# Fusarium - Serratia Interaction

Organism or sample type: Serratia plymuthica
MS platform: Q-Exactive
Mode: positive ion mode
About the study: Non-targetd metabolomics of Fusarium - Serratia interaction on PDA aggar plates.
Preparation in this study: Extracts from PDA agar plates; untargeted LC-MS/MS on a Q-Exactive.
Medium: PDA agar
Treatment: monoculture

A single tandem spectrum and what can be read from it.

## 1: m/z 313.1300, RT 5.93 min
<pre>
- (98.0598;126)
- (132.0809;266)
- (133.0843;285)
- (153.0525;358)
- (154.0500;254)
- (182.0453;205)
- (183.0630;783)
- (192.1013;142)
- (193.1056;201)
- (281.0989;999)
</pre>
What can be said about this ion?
Fragments with one fitting formula: 154.0500 C7H8NO3+, 132.0809 C9H10N+. No formula scored well. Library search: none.
